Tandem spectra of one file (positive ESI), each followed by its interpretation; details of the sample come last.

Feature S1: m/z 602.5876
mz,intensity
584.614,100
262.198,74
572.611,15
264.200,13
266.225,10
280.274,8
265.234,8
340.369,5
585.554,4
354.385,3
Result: Composition C40H76NO2+; not identified further. A better scan would help confirm this. Much of the strong signal is not assigned to this ion. It comes off at 3737 s.

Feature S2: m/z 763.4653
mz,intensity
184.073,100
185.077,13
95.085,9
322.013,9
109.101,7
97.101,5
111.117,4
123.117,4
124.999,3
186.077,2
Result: By mass alone: 109.101 C8H13+, 97.101 C7H13+, 95.085 C7H11+. It comes off at 3802 s.

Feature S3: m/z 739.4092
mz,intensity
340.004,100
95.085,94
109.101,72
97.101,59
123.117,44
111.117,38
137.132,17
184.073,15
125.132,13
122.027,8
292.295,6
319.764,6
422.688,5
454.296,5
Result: By mass alone: 137.132 C10H17+, 125.132 C9H17+, 123.117 C9H15+, 111.117 C8H15+, 109.101 C8H13+, 97.101 C7H13+, 95.085 C7H11+. It comes off at 3797 s.

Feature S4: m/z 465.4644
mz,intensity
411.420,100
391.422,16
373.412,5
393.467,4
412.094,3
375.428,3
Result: Ion formula probably C31H61O2+. This ion alone may not settle the call. Estimated probability 0.79. It comes off at 3756 s.
Peak formulas, by exact mass: 411.420 = C27H55O2+

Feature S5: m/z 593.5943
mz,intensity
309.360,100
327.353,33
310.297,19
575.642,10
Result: Composition C38H77N2O2+; not identified further. A better scan would help confirm this. Much of the strong signal is not assigned to this ion. It comes off at 3762 s.

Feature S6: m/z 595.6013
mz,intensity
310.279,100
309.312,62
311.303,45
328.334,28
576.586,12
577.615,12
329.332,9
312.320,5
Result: Ion formula probably C38H77N2O2+. The selected precursor is its M+2 isotope peak. It comes off at 3770 s.

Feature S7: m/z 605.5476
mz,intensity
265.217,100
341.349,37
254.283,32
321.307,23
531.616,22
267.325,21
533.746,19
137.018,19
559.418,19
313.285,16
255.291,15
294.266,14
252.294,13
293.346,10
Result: Ion formula probably C39H73O4+. It comes off at 3810 s.

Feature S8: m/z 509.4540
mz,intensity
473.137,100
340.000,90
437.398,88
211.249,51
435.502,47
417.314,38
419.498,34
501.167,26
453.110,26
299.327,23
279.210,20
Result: Ion formula probably C32H61O4+. A better scan would help confirm this. It comes off at 3730 s.

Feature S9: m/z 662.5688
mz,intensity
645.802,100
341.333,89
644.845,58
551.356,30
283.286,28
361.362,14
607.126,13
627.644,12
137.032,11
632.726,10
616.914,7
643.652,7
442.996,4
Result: Composition C41H76NO5+; not identified further. A better scan would help confirm this. It comes off at 3689 s.

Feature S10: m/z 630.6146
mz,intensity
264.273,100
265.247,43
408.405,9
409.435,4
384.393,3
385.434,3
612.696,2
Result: Ion formula probably C42H80NO2+. It comes off at 3778 s.

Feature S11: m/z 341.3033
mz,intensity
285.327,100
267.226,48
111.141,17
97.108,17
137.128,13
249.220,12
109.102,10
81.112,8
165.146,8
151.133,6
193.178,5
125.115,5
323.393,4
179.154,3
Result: Composition C21H41O3+; not identified further. A better scan would help confirm this. It comes off at 3801 s.

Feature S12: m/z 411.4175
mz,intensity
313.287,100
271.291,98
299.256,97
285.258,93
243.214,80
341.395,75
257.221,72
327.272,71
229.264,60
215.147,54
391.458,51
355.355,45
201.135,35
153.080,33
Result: Ion formula probably C27H55O2+. A better scan would help confirm this. Much of the strong signal is not assigned to this ion. It comes off at 3756 s.

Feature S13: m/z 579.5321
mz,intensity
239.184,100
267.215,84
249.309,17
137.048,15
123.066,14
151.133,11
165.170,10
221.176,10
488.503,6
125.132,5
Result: Composition C37H71O4+; not identified further. A better scan would help confirm this. It comes off at 3797 s.

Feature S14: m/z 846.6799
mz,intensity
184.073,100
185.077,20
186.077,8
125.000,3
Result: Probably PC 40:1, C48H94NO8P, as [M+H]+. The selected precursor is its M+2 isotope peak. Estimated probability 0.81. It comes off at 3798 s.

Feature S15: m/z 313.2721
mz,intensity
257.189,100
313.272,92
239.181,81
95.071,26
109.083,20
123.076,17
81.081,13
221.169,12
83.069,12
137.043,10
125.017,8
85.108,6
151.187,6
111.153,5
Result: Composition C19H37O3+; not identified further. A better scan would help confirm this. Much of the strong signal is not assigned to this ion. It comes off at 3801 s.

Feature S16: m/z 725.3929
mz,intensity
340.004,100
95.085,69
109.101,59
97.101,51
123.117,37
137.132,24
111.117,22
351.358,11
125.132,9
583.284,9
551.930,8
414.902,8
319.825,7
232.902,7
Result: By mass alone: 137.132 C10H17+, 125.132 C9H17+, 123.117 C9H15+, 111.117 C8H15+, 109.101 C8H13+, 97.101 C7H13+, 95.085 C7H11+. It comes off at 3741 s.

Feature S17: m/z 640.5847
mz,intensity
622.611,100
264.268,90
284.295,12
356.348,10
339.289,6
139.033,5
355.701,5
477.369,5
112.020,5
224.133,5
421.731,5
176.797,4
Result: Ion formula probably C39H78NO5+. A better scan would help confirm this. Estimated probability 0.88. It comes off at 3808 s.
Peak formulas, by exact mass: 339.289 = C21H39O3+; 284.295 = C18H38NO+; 264.268 = C18H34N+

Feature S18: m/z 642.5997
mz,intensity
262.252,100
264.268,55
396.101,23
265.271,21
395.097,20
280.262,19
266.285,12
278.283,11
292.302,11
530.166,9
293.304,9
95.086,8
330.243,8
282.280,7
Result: Ion formula probably C39H80NO5+. A better scan would help confirm this. Estimated probability 0.83. It comes off at 3800 s.
Peak formulas, by exact mass: 280.262 = C18H34NO+; 278.283 = C19H36N+; 266.285 = C18H36N+; 264.268 = C18H34N+; 262.252 = C18H32N+; 95.086 = C7H11+

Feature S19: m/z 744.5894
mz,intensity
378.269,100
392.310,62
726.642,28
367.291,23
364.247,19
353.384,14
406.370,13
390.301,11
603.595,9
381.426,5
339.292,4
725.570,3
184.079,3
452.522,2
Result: Ion formula probably C42H83NO7P+. A better scan would help confirm this. It comes off at 3683 s.

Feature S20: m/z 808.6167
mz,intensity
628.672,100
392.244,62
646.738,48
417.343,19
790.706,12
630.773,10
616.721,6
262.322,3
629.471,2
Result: Composition C47H87NO7P+; not identified further. A better scan would help confirm this. It comes off at 3703 s.

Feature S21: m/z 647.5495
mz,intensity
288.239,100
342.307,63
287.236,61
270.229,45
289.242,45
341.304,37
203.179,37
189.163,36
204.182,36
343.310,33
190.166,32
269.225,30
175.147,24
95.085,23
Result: By mass alone: 95.085 C7H11+. It comes off at 3698 s.

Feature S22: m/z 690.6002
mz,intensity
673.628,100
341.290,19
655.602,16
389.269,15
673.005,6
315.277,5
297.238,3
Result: Ion formula probably C43H80NO5+. A better scan would help confirm this. Much of the strong signal is not assigned to this ion. It comes off at 3795 s.

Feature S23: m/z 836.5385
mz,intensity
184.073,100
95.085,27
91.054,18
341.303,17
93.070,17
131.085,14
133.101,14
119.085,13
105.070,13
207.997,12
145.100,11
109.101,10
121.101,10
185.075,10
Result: Likely formula C46H78NO10P ([M+H]+, ion C46H79NO10P+). Estimated probability 0.98. It comes off at 3742 s.
Peak formulas, by exact mass: 341.303 = C21H41O3+; 184.073 = C5H15NO4P+; 145.100 = C11H13+; 133.101 = C10H13+; 131.085 = C10H11+; 121.101 = C9H13+; 119.085 = C9H11+; 109.101 = C8H13+; 105.070 = C8H9+; 95.085 = C7H11+; 93.070 = C7H9+; 91.054 = C7H7+

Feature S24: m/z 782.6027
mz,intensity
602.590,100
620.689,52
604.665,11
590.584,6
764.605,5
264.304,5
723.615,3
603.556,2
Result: Probably PE 40:2, C45H86NO8P, as [M+H-H2O]+. Estimated probability 0.72. It comes off at 3697 s.
Peak formulas, by exact mass: 590.584 = C39H76NO2+

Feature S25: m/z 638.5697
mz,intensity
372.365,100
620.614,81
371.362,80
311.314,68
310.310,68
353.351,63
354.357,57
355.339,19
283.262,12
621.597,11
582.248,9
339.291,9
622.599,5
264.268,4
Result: Ion formula probably C39H76NO5+. It comes off at 3688 s.

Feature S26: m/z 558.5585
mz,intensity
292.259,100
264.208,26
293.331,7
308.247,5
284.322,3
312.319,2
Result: Composition C38H72NO+; not identified further. A better scan would help confirm this. It comes off at 3691 s.

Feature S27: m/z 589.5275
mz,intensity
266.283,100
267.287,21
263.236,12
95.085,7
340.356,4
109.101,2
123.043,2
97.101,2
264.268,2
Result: Ion formula probably C37H69N2O3+. This ion alone may not settle the call. Estimated probability 0.73. It comes off at 3721 s.
Peak formulas, by exact mass: 340.356 = C22H46NO+; 266.283 = C18H36N+; 263.236 = C18H31O+; 95.085 = C7H11+

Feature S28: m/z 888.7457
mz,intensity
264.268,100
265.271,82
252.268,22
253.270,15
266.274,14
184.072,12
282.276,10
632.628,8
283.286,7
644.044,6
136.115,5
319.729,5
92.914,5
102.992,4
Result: A weak lead: HexCer 45:0;O4, C51H101NO10, [M+H]+. Estimated probability 0.64. It comes off at 3774 s.
Peak formulas, by exact mass: 264.268 = C18H34N+; 252.268 = C17H34N+; 184.072 = C9H12O4+•

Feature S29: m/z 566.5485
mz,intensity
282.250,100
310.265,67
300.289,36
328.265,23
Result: Composition C36H72NO3+; not identified further. A better scan would help confirm this. Much of the strong signal is not assigned to this ion. It comes off at 3697 s.

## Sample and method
Species: Mus musculus
Mass spectrometer: LTQ Orbitrap Velos
This injection: strain: C57BL/6J; treatment: wild-type West Nile virus; material: brain cortex; time: 6 days; extract: MPLEx chloroform/methanol, lipid phase; method: LC-MS/MS lipidomics, positive mode, C18 150 mm
Title: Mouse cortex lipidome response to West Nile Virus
Keywords: omics, lipidomics, WNV
Accession: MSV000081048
